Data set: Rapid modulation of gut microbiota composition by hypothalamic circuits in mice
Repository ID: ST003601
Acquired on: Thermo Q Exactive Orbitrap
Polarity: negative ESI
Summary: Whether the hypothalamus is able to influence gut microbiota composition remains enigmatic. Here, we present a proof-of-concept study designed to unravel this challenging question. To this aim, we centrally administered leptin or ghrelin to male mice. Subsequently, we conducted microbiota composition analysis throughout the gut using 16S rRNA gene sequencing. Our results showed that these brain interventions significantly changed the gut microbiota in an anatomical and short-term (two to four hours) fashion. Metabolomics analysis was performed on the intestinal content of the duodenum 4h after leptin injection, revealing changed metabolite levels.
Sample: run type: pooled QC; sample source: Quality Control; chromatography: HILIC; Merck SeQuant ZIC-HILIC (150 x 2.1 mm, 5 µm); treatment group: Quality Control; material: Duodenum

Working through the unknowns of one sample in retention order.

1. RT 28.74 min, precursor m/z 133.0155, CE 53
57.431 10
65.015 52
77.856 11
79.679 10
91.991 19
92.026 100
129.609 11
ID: Ion formula probably C5HN4O-. Some main peaks are unassigned, so the spectrum may be mixed. The spectrum may be mixed.

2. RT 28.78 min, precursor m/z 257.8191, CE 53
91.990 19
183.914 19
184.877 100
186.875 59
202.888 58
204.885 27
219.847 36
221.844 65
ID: Likely inorganic or metal-containing ion. (p = 0.80)

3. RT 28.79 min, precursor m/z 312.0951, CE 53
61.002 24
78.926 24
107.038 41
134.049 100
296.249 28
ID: Ion formula probably C11H14N5O6-. (p = 0.52).
Assigned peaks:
- 107.038 C6H5NO-•
- 134.049 C7H6N2O-•
Structure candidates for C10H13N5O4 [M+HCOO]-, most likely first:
- Adenosine, Nc1ncnc2c1ncn2C1OC(CO)C(O)C1O, p=0.30
- something else, p=0.70

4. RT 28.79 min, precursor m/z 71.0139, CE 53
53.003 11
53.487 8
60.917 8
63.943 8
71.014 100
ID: Likely formula C3H4O2 ([M-H]-, ion C3H3O2-).

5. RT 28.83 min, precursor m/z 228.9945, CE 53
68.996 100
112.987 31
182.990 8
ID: Ion formula probably C4H3F6O4-. (p = 0.84).
Assigned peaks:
- 68.996 CF3-
- 182.990 C3HF6O2-

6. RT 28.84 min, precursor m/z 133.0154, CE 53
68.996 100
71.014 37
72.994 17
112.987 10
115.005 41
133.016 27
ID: Ion formula probably C5HN4O-. This scan alone may not settle the call. The spectrum may be mixed.

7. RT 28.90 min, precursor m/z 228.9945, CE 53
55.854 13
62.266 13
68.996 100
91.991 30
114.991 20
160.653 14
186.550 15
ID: The ion is C4H3F6O4-. This scan alone may not settle the call.

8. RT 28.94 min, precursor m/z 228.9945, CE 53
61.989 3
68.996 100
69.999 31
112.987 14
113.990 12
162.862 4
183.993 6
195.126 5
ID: The ion is C4H3F6O4-. Class: Organooxygen compounds. This scan alone may not settle the call. (p = 0.97).
Assigned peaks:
- 68.996 CF3-

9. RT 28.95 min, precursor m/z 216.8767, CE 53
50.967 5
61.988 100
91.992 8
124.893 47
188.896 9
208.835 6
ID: Likely inorganic or metal-containing ion. (p = 0.80)

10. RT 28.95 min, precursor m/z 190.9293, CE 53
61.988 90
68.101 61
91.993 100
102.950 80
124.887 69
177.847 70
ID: Likely inorganic or metal-containing ion. This scan alone may not settle the call. (p = 0.78)

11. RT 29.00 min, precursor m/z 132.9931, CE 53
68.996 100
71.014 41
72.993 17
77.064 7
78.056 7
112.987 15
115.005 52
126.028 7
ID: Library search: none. No confident formula. By mass alone: 71.014 C3H3O2-. The spectrum may be mixed.

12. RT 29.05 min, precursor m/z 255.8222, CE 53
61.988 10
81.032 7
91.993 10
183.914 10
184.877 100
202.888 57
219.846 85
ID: Likely inorganic or metal-containing ion. (p = 0.80)

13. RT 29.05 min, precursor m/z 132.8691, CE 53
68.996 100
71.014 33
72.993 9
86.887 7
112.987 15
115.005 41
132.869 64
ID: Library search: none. No confident formula. The spectrum may be mixed.

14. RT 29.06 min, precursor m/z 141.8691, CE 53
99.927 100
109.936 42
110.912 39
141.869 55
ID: Likely inorganic or metal-containing ion. This scan alone may not settle the call. (p = 0.78)

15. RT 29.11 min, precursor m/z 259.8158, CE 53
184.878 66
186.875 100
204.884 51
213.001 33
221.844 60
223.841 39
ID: Likely inorganic or metal-containing ion. (p = 0.80)

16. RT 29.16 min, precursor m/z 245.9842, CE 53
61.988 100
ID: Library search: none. Candidate ion formulas, none certain: C4H9NO7PS- (68% of fragment height).

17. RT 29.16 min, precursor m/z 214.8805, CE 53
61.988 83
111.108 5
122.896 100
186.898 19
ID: Likely inorganic or metal-containing ion. (p = 0.80)

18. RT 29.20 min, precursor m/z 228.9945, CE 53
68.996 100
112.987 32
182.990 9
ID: Ion formula probably C4H3F6O4-. (p = 0.84).
Assigned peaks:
- 68.996 CF3-
- 182.990 C3HF6O2-

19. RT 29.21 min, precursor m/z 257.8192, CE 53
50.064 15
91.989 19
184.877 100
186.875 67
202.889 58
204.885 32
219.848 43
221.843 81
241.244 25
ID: Likely inorganic or metal-containing ion. (p = 0.80)

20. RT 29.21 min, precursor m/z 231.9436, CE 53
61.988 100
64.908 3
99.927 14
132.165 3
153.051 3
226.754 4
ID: Likely inorganic or metal-containing ion. This scan alone may not settle the call. (p = 0.78) The spectrum may be mixed.

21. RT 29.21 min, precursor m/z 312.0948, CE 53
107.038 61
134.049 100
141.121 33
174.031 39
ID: Ion formula probably C11H14N5O6-. (p = 0.52).
Assigned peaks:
- 107.038 C6H5NO-•
- 134.049 C7H6N2O-•
Structure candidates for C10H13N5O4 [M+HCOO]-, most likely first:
- Adenosine, Nc1ncnc2c1ncn2C1OC(CO)C(O)C1O, p=0.30
- something else, p=0.70

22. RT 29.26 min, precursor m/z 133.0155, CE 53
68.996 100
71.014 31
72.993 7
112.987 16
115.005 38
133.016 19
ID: Ion formula probably C5HN4O-. This scan alone may not settle the call.

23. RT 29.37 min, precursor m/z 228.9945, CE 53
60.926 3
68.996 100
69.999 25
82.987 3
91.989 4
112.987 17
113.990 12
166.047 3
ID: Ion formula probably C4H3F6O4-. This scan alone may not settle the call. (p = 0.80).
Assigned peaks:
- 68.996 CF3-
- 112.987 C2F3O2-

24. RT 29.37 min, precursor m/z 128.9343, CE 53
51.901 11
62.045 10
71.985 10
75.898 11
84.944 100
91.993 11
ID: Likely inorganic or metal-containing ion. This scan alone may not settle the call. (p = 0.78)

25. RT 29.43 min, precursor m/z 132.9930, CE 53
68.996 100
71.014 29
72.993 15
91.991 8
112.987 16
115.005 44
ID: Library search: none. No confident formula. By mass alone: 71.014 C3H3O2-. The spectrum may be mixed.
